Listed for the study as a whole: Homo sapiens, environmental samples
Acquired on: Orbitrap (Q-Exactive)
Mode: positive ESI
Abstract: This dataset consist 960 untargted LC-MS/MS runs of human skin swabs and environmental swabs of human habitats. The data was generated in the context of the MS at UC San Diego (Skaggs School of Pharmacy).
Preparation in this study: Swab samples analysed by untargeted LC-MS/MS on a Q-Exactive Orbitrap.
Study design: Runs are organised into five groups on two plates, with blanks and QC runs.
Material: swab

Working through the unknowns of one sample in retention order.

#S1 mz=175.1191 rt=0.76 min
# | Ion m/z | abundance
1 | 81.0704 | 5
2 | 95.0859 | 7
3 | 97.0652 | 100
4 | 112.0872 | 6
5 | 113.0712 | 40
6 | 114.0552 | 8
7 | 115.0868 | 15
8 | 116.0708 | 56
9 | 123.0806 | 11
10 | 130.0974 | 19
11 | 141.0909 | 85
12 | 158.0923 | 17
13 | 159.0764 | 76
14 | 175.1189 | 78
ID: Ion C6H15N4O2+, likely [M+H]+ of C6H14N4O2; structure open.

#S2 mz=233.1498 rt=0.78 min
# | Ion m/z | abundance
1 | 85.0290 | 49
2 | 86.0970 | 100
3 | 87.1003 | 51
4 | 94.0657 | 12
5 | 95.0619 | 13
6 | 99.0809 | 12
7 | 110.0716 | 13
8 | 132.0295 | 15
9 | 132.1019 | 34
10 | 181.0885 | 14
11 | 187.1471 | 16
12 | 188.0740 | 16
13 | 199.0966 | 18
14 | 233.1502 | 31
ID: Ion C10H21N2O4+, likely [M+H]+ of C10H20N2O4; structure open. Likely class: Carboxylic acids and derivatives. Estimated probability 0.72.
Annotated peaks: m/z 85.0290 C4H5O2+ (C6H16N2O2 lost) | m/z 86.0970 C5H12N+ (C5H9NO4 lost) | m/z 94.0657 C6H8N+ (C4H13NO4 lost) | m/z 99.0809 C6H11O+ (C4H10N2O3 lost) | m/z 132.0295 C4H6NO4+ (C6H15N lost) | m/z 132.1019 C6H14NO2+ (C4H7NO2 lost) | m/z 233.1502 C10H21N2O4+ (precursor)

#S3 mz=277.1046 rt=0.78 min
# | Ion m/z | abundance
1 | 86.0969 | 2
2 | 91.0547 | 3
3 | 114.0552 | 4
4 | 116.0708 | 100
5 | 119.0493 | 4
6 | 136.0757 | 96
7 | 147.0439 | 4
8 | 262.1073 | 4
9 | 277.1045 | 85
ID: Ion formula probably C10H22KO6+. Another ion of the same compound would help confirm this. Much of the strong signal is not assigned to this ion.

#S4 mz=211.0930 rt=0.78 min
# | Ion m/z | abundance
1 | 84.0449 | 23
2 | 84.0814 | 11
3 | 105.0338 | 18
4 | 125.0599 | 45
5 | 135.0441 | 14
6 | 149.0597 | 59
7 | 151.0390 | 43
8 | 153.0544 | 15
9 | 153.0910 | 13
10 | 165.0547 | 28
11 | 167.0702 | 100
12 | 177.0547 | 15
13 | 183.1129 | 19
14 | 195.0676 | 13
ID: No formula scored well. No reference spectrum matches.

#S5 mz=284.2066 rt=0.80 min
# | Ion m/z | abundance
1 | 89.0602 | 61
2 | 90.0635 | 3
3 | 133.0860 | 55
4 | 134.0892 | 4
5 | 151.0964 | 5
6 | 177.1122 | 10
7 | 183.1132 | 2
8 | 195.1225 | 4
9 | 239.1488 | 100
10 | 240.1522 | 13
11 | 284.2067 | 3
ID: [M+NH4]+ of C12H26O6; best candidate, uncertain: 3,6,9,12,15-Pentaoxaheptadecan-1-ol, CCOCCOCCOCCOCCOCCO. Likely class: Organooxygen compounds. Estimated probability 0.55.
Annotated peaks: m/z 89.0602 C4H9O2+ (C8H21NO4 lost) | m/z 133.0860 C6H13O3+ (C6H17NO3 lost) | m/z 151.0964 C6H15O4+ (C6H15NO2 lost) | m/z 195.1225 C8H19O5+ (C4H11NO lost) | m/z 239.1488 C10H23O6+ (C2H7N lost) | m/z 284.2067 C12H30NO6+ (precursor)
Candidates for C12H26O6 [M+NH4]+, with the chance of each: 3,6,9,12,15-Pentaoxaheptadecan-1-ol, CCOCCOCCOCCOCCOCCO (55%) | something else (45%)

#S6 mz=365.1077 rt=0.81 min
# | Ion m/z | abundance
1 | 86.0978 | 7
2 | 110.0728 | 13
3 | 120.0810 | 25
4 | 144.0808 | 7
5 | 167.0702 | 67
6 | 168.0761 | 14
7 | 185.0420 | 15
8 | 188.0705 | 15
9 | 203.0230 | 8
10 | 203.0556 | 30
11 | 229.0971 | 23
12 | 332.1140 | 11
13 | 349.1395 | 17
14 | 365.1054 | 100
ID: Precursor loses C6H10O5 to 203.0556. Small ions: 144.0808 C10H10N+, 120.0810 C8H10N+. No formula scored well. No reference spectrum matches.

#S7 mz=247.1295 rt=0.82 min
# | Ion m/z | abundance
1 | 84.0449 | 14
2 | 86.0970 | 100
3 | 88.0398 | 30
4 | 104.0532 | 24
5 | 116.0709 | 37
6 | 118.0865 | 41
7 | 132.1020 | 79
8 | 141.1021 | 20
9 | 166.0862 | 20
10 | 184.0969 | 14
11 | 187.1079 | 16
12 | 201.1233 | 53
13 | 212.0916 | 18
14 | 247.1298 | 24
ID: Ion C10H19N2O5+, likely [M+H]+ of C10H18N2O5; structure open. Likely class: Carboxylic acids and derivatives. Estimated probability 0.98.
Annotated peaks: m/z 84.0449 C4H6NO+ (C6H13NO4 lost) | m/z 86.0970 C5H12N+ (C5H7NO5 lost) | m/z 88.0398 C3H6NO2+ (C7H13NO3 lost) | m/z 116.0709 C5H10NO2+ (C5H9NO3 lost) | m/z 118.0865 C5H12NO2+ (C5H7NO3 lost) | m/z 132.1020 C6H14NO2+ (C4H5NO3 lost) | m/z 141.1021 C7H13N2O+ (C3H6O4 lost) | m/z 166.0862 C9H12NO2+ (CH7NO3 lost) | m/z 184.0969 C9H14NO3+ (CH5NO2 lost) | m/z 187.1079 C8H15N2O3+ (C2H4O2 lost) | m/z 201.1233 C9H17N2O3+ (CH2O2 lost) | m/z 212.0916 C10H14NO4+ (H2O + NH3 lost) | m/z 247.1298 C10H19N2O5+ (precursor)
Candidates for C10H18N2O5 [M+H]+, with the chance of each: aspartylleucine, CC(C)CC(NC(=O)C(N)CC(=O)O)C(=O)O (30%) | Asp-Ile, CCC(C)C(NC(=O)C(N)CC(=O)O)C(=O)O (23%) | something else (47%)

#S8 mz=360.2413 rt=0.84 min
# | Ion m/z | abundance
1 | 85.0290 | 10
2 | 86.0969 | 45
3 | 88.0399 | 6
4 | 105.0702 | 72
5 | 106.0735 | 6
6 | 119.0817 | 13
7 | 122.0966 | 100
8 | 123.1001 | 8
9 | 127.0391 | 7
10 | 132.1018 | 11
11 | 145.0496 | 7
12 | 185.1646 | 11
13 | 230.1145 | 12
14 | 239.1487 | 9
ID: Small ions: 122.0966 C8H12N+, 119.0817 C4H11N2O2+, 105.0702 C8H9+, 88.0399 C3H6NO2+, 86.0969 C5H12N+, 85.0290 C4H5O2+. No formula scored well. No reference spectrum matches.

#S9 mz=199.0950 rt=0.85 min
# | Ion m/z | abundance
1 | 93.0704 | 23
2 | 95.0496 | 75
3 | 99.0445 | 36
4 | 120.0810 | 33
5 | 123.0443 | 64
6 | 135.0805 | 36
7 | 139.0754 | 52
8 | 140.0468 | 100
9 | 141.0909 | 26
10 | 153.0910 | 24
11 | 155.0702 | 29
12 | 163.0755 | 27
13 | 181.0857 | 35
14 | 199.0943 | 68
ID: Precursor loses H2O to 181.0857, CH2O2 to 153.0910, C2H4O2 to 139.0754. Small ions: 120.0810 C8H10N+, 99.0445 C5H7O2+, 95.0496 C6H7O+. No formula scored well. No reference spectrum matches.

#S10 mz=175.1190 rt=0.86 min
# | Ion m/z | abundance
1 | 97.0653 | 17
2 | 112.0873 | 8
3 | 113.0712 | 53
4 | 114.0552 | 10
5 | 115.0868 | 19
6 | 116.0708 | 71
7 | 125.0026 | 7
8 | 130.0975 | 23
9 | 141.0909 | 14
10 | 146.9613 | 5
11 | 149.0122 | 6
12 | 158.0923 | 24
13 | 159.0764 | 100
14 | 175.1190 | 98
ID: Ion formula C6H15N4O2+; adduct and structure open. Estimated probability 0.92.
Annotated peaks: m/z 112.0873 C5H10N3+ (CH5NO2 lost) | m/z 113.0712 C5H9N2O+ (CH6N2O lost) | m/z 114.0552 C5H8NO2+ (CH7N3 lost) | m/z 115.0868 C5H11N2O+ (CH4N2O lost) | m/z 116.0708 C5H10NO2+ (CH5N3 lost) | m/z 130.0975 C5H12N3O+ (CH3NO lost) | m/z 158.0923 C6H12N3O2+ (NH3 lost) | m/z 175.1190 C6H15N4O2+ (precursor)

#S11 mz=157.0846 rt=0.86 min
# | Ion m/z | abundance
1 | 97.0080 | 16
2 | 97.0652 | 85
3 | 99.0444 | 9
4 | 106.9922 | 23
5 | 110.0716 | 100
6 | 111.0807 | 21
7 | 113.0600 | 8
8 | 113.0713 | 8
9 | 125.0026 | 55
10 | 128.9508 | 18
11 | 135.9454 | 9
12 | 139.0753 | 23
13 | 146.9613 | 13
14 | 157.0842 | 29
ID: Precursor loses H2O to 139.0753. Small ions: 113.0713 C5H9N2O+, 113.0600 C6H9O2+, 111.0807 C7H11O+, 99.0444 C5H7O2+, 97.0652 C6H9O+. No formula scored well. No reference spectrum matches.

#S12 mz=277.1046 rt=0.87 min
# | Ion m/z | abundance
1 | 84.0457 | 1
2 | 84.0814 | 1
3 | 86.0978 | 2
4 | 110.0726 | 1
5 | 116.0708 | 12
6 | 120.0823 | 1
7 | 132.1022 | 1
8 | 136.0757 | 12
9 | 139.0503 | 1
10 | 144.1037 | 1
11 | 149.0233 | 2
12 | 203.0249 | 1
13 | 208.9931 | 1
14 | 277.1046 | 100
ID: Small ions: 139.0503 C6H7N2O2+, 132.1022 C6H14NO2+, 116.0708 C5H10NO2+, 84.0814 C5H10N+. No formula scored well. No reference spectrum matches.

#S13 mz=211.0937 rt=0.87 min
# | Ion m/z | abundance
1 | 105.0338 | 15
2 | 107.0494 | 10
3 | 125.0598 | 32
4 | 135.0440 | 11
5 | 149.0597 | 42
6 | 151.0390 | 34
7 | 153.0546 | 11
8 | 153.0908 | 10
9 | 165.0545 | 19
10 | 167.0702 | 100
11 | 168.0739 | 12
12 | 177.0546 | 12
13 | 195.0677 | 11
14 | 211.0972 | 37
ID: Ion formula probably C9H16NaO4+. This scan alone may not settle the call.

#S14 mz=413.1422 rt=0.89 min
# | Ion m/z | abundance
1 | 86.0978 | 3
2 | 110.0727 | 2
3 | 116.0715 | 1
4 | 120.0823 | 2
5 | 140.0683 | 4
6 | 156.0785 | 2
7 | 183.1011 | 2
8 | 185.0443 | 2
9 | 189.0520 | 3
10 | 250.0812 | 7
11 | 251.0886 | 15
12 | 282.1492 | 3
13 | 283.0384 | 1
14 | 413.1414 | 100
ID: Precursor loses C6H10O5 to 251.0886. Small ions: 116.0715 C5H10NO2+. No formula scored well. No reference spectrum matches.

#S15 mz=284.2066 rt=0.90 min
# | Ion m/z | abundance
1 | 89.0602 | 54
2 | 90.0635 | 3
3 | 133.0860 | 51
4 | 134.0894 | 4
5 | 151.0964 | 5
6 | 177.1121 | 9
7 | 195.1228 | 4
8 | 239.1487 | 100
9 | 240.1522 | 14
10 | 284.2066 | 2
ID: [M+NH4]+ of C12H26O6; best candidate, uncertain: 3,6,9,12,15-Pentaoxaheptadecan-1-ol, CCOCCOCCOCCOCCOCCO. Likely class: Organooxygen compounds. Estimated probability 0.55.
Annotated peaks: m/z 89.0602 C4H9O2+ (C8H21NO4 lost) | m/z 133.0860 C6H13O3+ (C6H17NO3 lost) | m/z 151.0964 C6H15O4+ (C6H15NO2 lost) | m/z 239.1487 C10H23O6+ (C2H7N lost) | m/z 284.2066 C12H30NO6+ (precursor)
Candidates for C12H26O6 [M+NH4]+, with the chance of each: 3,6,9,12,15-Pentaoxaheptadecan-1-ol, CCOCCOCCOCCOCCOCCO (55%) | something else (45%)

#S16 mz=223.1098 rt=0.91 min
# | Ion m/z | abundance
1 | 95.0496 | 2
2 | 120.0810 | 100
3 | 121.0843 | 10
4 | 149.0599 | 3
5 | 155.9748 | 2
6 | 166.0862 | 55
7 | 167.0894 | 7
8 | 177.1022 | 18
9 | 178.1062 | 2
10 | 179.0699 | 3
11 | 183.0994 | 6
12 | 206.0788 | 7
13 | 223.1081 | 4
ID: Tentatively Glycyl-phenylalanine, NCC(=O)NC(Cc1ccccc1)C(=O)O or a related isomer (C11H14N2O3, [M+H]+). Estimated probability 0.52.
Annotated peaks: m/z 120.0810 C8H10N+ (C3H5NO3 lost) | m/z 166.0862 C9H12NO2+ (C2H3NO lost) | m/z 177.1022 C10H13N2O+ (CH2O2 lost) | m/z 223.1081 C11H15N2O3+ (precursor)
Candidates for C11H14N2O3 [M+H]+, with the chance of each: Glycyl-phenylalanine, NCC(=O)NC(Cc1ccccc1)C(=O)O (11%) | something else (89%)

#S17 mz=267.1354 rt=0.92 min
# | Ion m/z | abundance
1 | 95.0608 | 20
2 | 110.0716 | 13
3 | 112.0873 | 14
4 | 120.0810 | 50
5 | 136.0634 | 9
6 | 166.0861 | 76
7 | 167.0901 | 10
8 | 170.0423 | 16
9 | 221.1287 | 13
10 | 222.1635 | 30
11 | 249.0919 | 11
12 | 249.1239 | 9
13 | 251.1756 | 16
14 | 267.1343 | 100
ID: Small ions: 120.0810 C8H10N+, 95.0608 C5H7N2+. No formula scored well. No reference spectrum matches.

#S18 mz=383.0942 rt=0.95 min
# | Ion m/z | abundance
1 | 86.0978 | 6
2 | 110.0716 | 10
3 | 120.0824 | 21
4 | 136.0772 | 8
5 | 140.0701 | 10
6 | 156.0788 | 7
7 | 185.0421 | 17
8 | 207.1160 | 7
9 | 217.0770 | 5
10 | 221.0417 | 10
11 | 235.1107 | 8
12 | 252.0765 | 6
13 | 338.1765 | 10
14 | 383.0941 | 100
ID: Precursor loses C6H10O5 to 221.0417. No formula scored well. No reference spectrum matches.

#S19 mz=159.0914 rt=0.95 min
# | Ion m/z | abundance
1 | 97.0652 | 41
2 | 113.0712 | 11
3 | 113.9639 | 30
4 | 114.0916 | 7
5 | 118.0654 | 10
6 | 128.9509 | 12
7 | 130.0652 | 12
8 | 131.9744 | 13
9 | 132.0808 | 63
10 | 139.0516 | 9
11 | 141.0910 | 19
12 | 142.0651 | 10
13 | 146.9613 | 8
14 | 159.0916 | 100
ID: Ion formula C10H11N2+; adduct and structure open. This scan alone may not settle the call.

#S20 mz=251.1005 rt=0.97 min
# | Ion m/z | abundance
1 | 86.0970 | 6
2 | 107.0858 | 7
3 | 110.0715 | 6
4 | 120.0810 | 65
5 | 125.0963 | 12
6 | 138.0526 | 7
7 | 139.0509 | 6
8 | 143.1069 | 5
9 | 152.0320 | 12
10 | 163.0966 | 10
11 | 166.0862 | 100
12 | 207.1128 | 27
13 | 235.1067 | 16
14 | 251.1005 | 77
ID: Ion formula probably C10H16N2NaO4+. This scan alone may not settle the call. Estimated probability 0.67.
Annotated peaks: m/z 86.0970 C5H12N+ (C5H4NNaO4 lost) | m/z 107.0858 C8H11+ (C2H5N2NaO4 lost) | m/z 120.0810 C8H10N+ (C2H6NNaO4 lost) | m/z 125.0963 C8H13O+ (C2H3N2NaO3 lost) | m/z 138.0526 C5H9NNaO2+ (C5H7NO2 lost) | m/z 139.0509 C6H7N2O2+ (C4H9NaO2 lost) | m/z 143.1069 C8H15O2+ (C2HN2NaO2 lost) | m/z 152.0320 C5H7NNaO3+ (C5H9NO lost) | m/z 163.0966 C7H15O4+ (C3HN2Na lost) | m/z 166.0862 C9H12NO2+ (CH4NNaO2 lost) | m/z 251.1005 C10H16N2NaO4+ (precursor)
Candidates for C10H16N2O4 [M+Na]+, with the chance of each: 3-(3,6-dioxo-5-propan-2-ylpiperazin-2-yl)propanoic acid, CC(C)C1NC(=O)C(CCC(=O)O)NC1=O (23%) | something else (77%)

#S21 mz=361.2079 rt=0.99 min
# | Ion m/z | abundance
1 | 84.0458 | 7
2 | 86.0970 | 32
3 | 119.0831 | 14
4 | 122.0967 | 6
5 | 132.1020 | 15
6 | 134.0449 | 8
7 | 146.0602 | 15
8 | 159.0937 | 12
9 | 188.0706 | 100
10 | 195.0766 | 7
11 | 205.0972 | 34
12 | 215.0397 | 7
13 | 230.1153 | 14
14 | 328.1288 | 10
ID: Small ions: 122.0967 C8H12N+, 86.0970 C5H12N+. No formula scored well. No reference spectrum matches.

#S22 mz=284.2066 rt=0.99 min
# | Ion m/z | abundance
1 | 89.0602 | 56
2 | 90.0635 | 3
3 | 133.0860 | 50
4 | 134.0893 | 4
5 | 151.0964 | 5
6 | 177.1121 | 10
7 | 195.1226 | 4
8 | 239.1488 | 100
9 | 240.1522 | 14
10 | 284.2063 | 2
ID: [M+NH4]+ of C12H26O6; best candidate, uncertain: 3,6,9,12,15-Pentaoxaheptadecan-1-ol, CCOCCOCCOCCOCCOCCO. Likely class: Organooxygen compounds. Estimated probability 0.55.
Annotated peaks: m/z 89.0602 C4H9O2+ (C8H21NO4 lost) | m/z 133.0860 C6H13O3+ (C6H17NO3 lost) | m/z 151.0964 C6H15O4+ (C6H15NO2 lost) | m/z 239.1488 C10H23O6+ (C2H7N lost) | m/z 284.2063 C12H30NO6+ (precursor)
Candidates for C12H26O6 [M+NH4]+, with the chance of each: 3,6,9,12,15-Pentaoxaheptadecan-1-ol, CCOCCOCCOCCOCCOCCO (55%) | something else (45%)

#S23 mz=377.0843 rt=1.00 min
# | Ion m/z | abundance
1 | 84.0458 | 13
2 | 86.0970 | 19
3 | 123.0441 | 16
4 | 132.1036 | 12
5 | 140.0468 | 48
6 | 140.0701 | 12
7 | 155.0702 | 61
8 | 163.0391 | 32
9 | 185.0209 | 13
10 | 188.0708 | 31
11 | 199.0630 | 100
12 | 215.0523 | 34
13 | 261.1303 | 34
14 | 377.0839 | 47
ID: Small ions: 86.0970 C5H12N+. No formula scored well. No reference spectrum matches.

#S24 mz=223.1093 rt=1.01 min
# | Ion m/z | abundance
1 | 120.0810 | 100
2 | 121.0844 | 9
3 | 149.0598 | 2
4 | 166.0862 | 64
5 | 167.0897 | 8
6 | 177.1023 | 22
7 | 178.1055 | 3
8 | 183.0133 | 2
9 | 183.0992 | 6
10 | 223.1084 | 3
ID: Tentatively Glycyl-phenylalanine, NCC(=O)NC(Cc1ccccc1)C(=O)O or a related isomer (C11H14N2O3, [M+H]+). Estimated probability 0.52.
Annotated peaks: m/z 120.0810 C8H10N+ (C3H5NO3 lost) | m/z 166.0862 C9H12NO2+ (C2H3NO lost) | m/z 177.1023 C10H13N2O+ (CH2O2 lost) | m/z 223.1084 C11H15N2O3+ (precursor)
Candidates for C11H14N2O3 [M+H]+, with the chance of each: Glycyl-phenylalanine, NCC(=O)NC(Cc1ccccc1)C(=O)O (11%) | something else (89%)

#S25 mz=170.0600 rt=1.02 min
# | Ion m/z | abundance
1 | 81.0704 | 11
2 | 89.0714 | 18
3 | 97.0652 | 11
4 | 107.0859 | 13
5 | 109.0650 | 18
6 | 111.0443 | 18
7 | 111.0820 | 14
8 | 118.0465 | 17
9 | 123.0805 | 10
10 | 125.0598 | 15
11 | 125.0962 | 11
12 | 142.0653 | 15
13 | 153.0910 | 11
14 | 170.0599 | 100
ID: Ion formula C11H8NO+; adduct and structure open. Another ion of the same compound would help confirm this. Much of the strong signal is not assigned to this ion.

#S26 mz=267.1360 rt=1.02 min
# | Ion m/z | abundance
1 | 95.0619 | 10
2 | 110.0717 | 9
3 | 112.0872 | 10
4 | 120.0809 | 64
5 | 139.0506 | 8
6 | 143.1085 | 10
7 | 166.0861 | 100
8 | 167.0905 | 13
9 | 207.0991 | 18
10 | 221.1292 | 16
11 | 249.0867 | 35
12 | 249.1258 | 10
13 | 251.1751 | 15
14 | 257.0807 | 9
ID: Precursor loses H2O to 249.1258. Small ions: 120.0809 C8H10N+. No formula scored well. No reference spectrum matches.

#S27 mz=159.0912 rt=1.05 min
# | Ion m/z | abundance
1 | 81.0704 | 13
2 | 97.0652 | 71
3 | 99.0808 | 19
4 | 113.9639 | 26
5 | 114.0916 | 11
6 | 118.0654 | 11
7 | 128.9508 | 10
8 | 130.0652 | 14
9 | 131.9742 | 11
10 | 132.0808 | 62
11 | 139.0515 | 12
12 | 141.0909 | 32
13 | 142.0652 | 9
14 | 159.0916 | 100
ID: Ion formula C10H11N2+; adduct and structure open. This scan alone may not settle the call.

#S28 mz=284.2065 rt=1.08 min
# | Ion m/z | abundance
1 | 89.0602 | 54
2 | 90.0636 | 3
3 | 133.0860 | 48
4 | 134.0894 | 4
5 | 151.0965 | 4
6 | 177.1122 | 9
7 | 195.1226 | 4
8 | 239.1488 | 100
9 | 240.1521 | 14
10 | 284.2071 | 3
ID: [M+NH4]+ of C12H26O6; best candidate, uncertain: 3,6,9,12,15-Pentaoxaheptadecan-1-ol, CCOCCOCCOCCOCCOCCO. Likely class: Organooxygen compounds. Estimated probability 0.55.
Annotated peaks: m/z 89.0602 C4H9O2+ (C8H21NO4 lost) | m/z 133.0860 C6H13O3+ (C6H17NO3 lost) | m/z 151.0965 C6H15O4+ (C6H15NO2 lost) | m/z 239.1488 C10H23O6+ (C2H7N lost) | m/z 284.2071 C12H30NO6+ (precursor)
Candidates for C12H26O6 [M+NH4]+, with the chance of each: 3,6,9,12,15-Pentaoxaheptadecan-1-ol, CCOCCOCCOCCOCCOCCO (55%) | something else (45%)

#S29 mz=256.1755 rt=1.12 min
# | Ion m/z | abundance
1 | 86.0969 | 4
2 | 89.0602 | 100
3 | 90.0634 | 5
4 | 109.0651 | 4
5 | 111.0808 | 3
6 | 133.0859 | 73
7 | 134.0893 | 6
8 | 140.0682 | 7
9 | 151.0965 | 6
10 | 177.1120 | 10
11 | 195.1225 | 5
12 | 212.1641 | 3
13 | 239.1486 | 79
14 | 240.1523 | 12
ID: [M+NH4]+ of C10H22O6, probably pentaethylene glycol, OCCOCCOCCOCCOCCO. Likely class: Organooxygen compounds. Estimated probability 0.90.
Annotated peaks: m/z 89.0602 C4H9O2+ (C6H17NO4 lost) | m/z 133.0859 C6H13O3+ (C4H13NO3 lost) | m/z 151.0965 C6H15O4+ (C4H11NO2 lost) | m/z 177.1120 C8H17O4+ (C2H9NO2 lost) | m/z 195.1225 C8H19O5+ (C2H7NO lost) | m/z 239.1486 C10H23O6+ (NH3 lost)
Candidates for C10H22O6 [M+NH4]+, with the chance of each: pentaethylene glycol, OCCOCCOCCOCCOCCO (90%) | something else (10%)
